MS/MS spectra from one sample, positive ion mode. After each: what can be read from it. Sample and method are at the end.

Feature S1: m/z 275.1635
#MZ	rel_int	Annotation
275.163	100	precursor
257.189	15
257.153	18	C17H21O2+ (loss of H2O)
257.117	4
247.169	12	C16H23O2+ (loss of CO)
233.153	4	C15H21O2+ (loss of C2H2O)
229.194	6
229.157	9	C16H21O+ (loss of CH2O2)
229.123	3
217.158	4	C15H21O+ (loss of C2H2O2)
215.178	4
215.143	6	C15H19O+ (loss of C2H4O2)
215.106	4	C14H15O2+ (loss of C3H8O)
205.122	3	C13H17O2+ (loss of C4H6O)
201.127	4	C14H17O+ (loss of C3H6O2)
187.112	3	C13H15O+ (loss of C4H8O2)
173.131	4	C13H17+ (loss of C4H6O3)
173.096	3	C12H13O+ (loss of C5H10O2)
159.116	4	C12H15+ (loss of C5H8O3)
149.132	3	C11H17+ (loss of C6H6O3)
147.116	4	C11H15+ (loss of C6H8O3)
135.117	3	C10H15+ (loss of C7H8O3)
133.101	4	C10H13+ (loss of C7H10O3)
121.100	4	C9H13+ (loss of C8H10O3)
119.085	4	C9H11+ (loss of C8H12O3)
109.101	4	C8H13+ (loss of C9H10O3)
107.085	3	C8H11+ (loss of C9H12O3)
95.085	3	C7H11+ (loss of C10H12O3)
Identity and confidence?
Ion formula probably C17H23O3+. This ion alone may not settle the call. It comes off at 8.5 min.

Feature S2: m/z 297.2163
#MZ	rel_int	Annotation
297.216	100	precursor
279.231	11
279.194	5
279.137	3
279.101	2
269.154	2
267.206	10	C15H27N2O2+ (loss of CH2O)
261.220	6
261.184	3
243.209	2
237.091	3
209.189	5	C14H25O+ (loss of C2H4N2O2)
161.132	2	C12H17+ (loss of C4H12N2O3)
149.132	2	C11H17+ (loss of C5H12N2O3)
147.117	2	C11H15+ (loss of C5H14N2O3)
142.086	2	C7H12NO2+ (loss of C9H17NO)
138.128	2	C9H16N+ (loss of C7H13NO3)
137.131	2	C10H17+ (loss of C6H12N2O3)
137.096	2	C9H13O+ (loss of C7H16N2O2)
135.116	4	C10H15+ (loss of C6H14N2O3)
133.101	2	C10H13+ (loss of C6H16N2O3)
123.117	3	C9H15+ (loss of C7H14N2O3)
121.101	3	C9H13+ (loss of C7H16N2O3)
109.101	4	C8H13+ (loss of C8H16N2O3)
107.085	2	C8H11+ (loss of C8H18N2O3)
100.075	10	C5H10NO+ (loss of C11H19NO2)
95.085	5	C7H11+
81.070	3	C6H9+
Identity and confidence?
Ion formula probably C16H29N2O3+. The call may need more than this one scan. It comes off at 8.6 min.

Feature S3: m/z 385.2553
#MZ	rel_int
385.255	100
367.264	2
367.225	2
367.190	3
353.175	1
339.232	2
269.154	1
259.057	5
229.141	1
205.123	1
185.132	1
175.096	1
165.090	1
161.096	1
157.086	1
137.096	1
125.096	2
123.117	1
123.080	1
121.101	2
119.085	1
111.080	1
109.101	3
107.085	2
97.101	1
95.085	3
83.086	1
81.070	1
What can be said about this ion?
Low-mass fragments fit 157.086 C8H13O3+, 137.096 C9H13O+, 125.096 C8H13O+, 123.117 C9H15+, 123.080 C8H11O+, 121.101 C9H13+, 119.085 C9H11+, 111.080 C7H11O+, 109.101 C8H13+, 107.085 C8H11+, 97.101 C7H13+, 95.085 C7H11+, 83.086 C6H11+, 81.070 C6H9+. No confident formula. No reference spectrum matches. It comes off at 9.0 min.

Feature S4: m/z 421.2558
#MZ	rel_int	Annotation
421.255	100	precursor
403.282	4
389.230	5
361.234	5	C20H34NaO4+ (loss of C2H4O2)
333.201	3	C18H30NaO4+ (loss of C4H8O2)
319.227	4
279.157	4	C16H23O4+ (loss of C6H15NaO2)
277.178	4	C17H25O3+ (loss of C5H13NaO3)
251.125	3	C12H20NaO4+ (loss of C10H18O2)
249.182	3	C14H26NaO2+ (loss of C8H12O4)
237.110	3	C11H18NaO4+ (loss of C11H20O2)
221.152	3	C14H21O2+
207.136	3	C13H19O2+
195.099	3	C9H16NaO3+
195.064	3	C10H11O4+
193.083	3	C9H14NaO3+
165.090	3	C10H13O2+
147.117	3	C11H15+
135.117	3	C10H15+
123.117	3	C9H15+
121.101	4	C9H13+
109.101	4	C8H13+
109.065	3	C7H9O+
107.085	4	C8H11+
95.085	7	C7H11+
93.070	3	C7H9+
81.070	3	C6H9+
69.070	3	C5H9+
Identity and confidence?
Ion formula probably C22H38NaO6+. A better scan would help confirm this. It comes off at 9.2 min.

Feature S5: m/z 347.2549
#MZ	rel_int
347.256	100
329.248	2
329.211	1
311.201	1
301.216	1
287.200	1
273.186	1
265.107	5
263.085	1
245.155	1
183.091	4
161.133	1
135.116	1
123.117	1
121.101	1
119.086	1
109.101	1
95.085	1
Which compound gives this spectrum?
Low-mass fragments fit 135.116 C10H15+, 109.101 C8H13+, 95.085 C7H11+. No confident formula. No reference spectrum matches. It comes off at 9.3 min.

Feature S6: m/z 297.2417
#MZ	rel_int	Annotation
279.232	74	C18H31O2+ (loss of H2O)
279.173	9
265.179	12
265.124	12
261.220	17	C18H29O+ (loss of 2 H2O)
251.178	9
243.209	9	C18H27+ (loss of 3 H2O)
237.128	20
233.226	14	C17H29+ (loss of CH2O2 + H2O)
213.102	100
163.111	13	C11H15O+ (loss of C7H18O2)
155.106	9	C9H15O2+ (loss of C9H18O)
151.147	8	C11H19+ (loss of C7H14O3)
149.132	22	C11H17+ (loss of C7H16O3)
139.111	13	C9H15O+ (loss of C9H18O2)
137.132	9	C10H17+ (loss of C8H16O3)
137.096	10	C9H13O+ (loss of C9H20O2)
135.116	14	C10H15+ (loss of C8H18O3)
123.117	17	C9H15+ (loss of C9H18O3)
121.101	16	C9H13+ (loss of C9H20O3)
119.085	9	C9H11+ (loss of C9H22O3)
109.101	33	C8H13+ (loss of C10H20O3)
107.085	8	C8H11+ (loss of C10H22O3)
100.075	19
97.101	8	C7H13+
95.085	18	C7H11+
83.085	8	C6H11+
81.069	14	C6H9+
Annotation?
C18H33O3+; most likely C18H32O3 as [M+H]+. No structure assigned. It comes off at 9.3 min.

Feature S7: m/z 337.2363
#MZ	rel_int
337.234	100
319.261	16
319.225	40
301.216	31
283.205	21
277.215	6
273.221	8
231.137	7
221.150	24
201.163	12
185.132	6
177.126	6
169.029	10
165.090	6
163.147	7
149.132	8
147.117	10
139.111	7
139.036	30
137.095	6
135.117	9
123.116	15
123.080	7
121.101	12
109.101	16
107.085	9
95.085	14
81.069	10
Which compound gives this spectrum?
Mass differences fit H2O to 319.225, 2 H2O to 301.216, 3 H2O to 283.205, CH2O2 + H2O to 273.221. Low-mass fragments fit 163.147 C12H19+, 149.132 C11H17+, 139.111 C9H15O+, 137.095 C9H13O+, 135.117 C10H15+, 123.116 C9H15+, 123.080 C8H11O+, 121.101 C9H13+, 109.101 C8H13+, 107.085 C8H11+, 95.085 C7H11+, 81.069 C6H9+. No confident formula. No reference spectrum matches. It comes off at 9.4 min.

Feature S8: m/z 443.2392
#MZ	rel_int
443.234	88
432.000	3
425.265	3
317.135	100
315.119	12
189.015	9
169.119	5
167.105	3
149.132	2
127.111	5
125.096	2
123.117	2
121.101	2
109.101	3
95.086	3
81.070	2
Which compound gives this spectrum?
No confident formula. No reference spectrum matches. It comes off at 9.7 min.

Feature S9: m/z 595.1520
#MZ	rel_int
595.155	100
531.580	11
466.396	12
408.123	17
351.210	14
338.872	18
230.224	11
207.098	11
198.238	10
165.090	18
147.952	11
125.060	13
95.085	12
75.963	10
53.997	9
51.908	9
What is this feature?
Composition C29H22F6N4NaO2+; not identified further. This ion alone may not settle the call. It comes off at 9.7 min.

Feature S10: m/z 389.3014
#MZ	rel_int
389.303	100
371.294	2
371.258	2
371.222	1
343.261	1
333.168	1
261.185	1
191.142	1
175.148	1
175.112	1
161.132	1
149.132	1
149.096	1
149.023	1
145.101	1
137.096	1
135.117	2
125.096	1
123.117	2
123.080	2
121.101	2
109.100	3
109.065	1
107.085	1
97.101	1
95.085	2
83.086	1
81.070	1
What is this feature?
Low-mass fragments fit 149.132 C11H17+, 149.096 C10H13O+, 145.101 C11H13+, 137.096 C9H13O+, 135.117 C10H15+, 123.117 C9H15+, 123.080 C8H11O+, 121.101 C9H13+, 109.100 C8H13+, 109.065 C7H9O+, 107.085 C8H11+, 97.101 C7H13+, 95.085 C7H11+, 83.086 C6H11+. No confident formula. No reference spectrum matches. It comes off at 10.0 min.

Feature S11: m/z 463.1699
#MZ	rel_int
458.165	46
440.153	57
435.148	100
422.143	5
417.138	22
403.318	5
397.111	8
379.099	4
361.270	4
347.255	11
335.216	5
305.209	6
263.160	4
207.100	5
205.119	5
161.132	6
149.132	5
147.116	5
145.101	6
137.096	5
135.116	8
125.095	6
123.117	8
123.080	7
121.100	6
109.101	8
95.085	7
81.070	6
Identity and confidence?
Low-mass fragments fit 161.132 C12H17+, 149.132 C11H17+, 147.116 C11H15+, 145.101 C11H13+, 137.096 C9H13O+, 135.116 C10H15+, 125.095 C8H13O+, 123.117 C9H15+, 123.080 C8H11O+, 121.100 C9H13+, 109.101 C8H13+, 95.085 C7H11+, 81.070 C6H9+. No confident formula. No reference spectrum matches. It comes off at 10.2 min.

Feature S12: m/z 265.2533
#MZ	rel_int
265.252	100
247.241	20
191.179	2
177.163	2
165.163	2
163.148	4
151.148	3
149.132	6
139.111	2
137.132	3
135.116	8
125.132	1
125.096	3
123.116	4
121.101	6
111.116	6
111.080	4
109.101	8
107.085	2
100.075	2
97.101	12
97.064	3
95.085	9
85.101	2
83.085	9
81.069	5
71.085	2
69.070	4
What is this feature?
Mass differences fit H2O to 247.241. Low-mass fragments fit 165.163 C12H21+, 163.148 C12H19+, 151.148 C11H19+, 149.132 C11H17+, 139.111 C9H15O+, 137.132 C10H17+, 135.116 C10H15+, 125.132 C9H17+, 125.096 C8H13O+, 123.116 C9H15+, 121.101 C9H13+, 111.116 C8H15+, 111.080 C7H11O+, 109.101 C8H13+, 107.085 C8H11+, 97.101 C7H13+, 97.064 C6H9O+, 95.085 C7H11+, 85.101 C6H13+, 83.085 C6H11+, 81.069 C6H9+, 71.085 C5H11+, 69.070 C5H9+. No confident formula. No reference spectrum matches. It comes off at 10.6 min.

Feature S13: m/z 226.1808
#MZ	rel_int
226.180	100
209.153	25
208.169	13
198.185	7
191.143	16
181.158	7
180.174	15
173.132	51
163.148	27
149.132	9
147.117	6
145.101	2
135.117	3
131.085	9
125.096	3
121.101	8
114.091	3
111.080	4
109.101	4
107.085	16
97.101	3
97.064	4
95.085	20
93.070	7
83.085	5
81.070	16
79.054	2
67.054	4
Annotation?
Mass differences fit NH3 to 209.153, H2O to 208.169, H2O + NH3 to 191.143, CH2O2 to 180.174. Low-mass fragments fit 163.148 C12H19+, 149.132 C11H17+, 135.117 C10H15+, 121.101 C9H13+, 114.091 C6H12NO+, 111.080 C7H11O+, 109.101 C8H13+, 107.085 C8H11+, 97.101 C7H13+, 97.064 C6H9O+, 95.085 C7H11+, 93.070 C7H9+, 83.085 C6H11+, 81.070 C6H9+, 67.054 C5H7+. No confident formula. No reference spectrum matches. It comes off at 10.7 min.

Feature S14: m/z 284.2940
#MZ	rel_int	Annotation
284.294	100	precursor
268.052	1
264.056	1
186.185	8	C11H24NO+ (loss of C7H14)
172.132	1
140.106	6
116.070	2
74.060	6	C3H8NO+
Which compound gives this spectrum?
C18H38NO+; most likely C18H37NO as [M+H]+. No structure assigned. It comes off at 10.8 min.
Candidates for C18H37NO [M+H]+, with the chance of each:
N-heptylundecanamide, CCCCCCCCCCC(=O)NCCCCCCC: 0.13
other: 0.87

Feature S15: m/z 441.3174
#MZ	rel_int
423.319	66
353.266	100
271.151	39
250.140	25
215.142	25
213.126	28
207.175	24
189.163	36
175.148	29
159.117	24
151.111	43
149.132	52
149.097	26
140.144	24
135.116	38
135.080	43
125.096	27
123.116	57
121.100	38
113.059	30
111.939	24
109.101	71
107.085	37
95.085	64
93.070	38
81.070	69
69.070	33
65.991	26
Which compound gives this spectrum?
Low-mass fragments fit 151.111 C10H15O+, 149.132 C11H17+, 135.116 C10H15+, 135.080 C9H11O+, 125.096 C8H13O+, 123.116 C9H15+, 121.100 C9H13+, 113.059 C6H9O2+, 109.101 C8H13+, 107.085 C8H11+, 95.085 C7H11+, 81.070 C6H9+, 69.070 C5H9+. No confident formula. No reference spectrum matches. It comes off at 10.9 min.

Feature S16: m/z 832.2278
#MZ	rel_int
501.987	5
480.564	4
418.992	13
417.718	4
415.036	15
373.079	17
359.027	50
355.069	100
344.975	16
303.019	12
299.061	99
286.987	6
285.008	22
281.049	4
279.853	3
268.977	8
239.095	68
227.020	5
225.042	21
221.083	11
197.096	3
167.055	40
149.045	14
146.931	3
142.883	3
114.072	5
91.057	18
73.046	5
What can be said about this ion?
Likely siloxane background ion. It comes off at 13.4 min.

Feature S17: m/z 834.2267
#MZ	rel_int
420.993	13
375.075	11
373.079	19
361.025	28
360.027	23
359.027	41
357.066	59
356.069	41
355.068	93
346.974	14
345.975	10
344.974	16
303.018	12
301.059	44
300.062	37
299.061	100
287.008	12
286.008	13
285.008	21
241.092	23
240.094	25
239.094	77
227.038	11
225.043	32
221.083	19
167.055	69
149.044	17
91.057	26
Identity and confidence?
Likely siloxane background ion. It comes off at 13.5 min.

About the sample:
Source given for the study: environmental samples
Acquired on: LTQ Orbitrap Elite
Material: aerosol
Setting: coastal air
Latitude and longitude as deposited: 32.63 N, 117.14 W
Method: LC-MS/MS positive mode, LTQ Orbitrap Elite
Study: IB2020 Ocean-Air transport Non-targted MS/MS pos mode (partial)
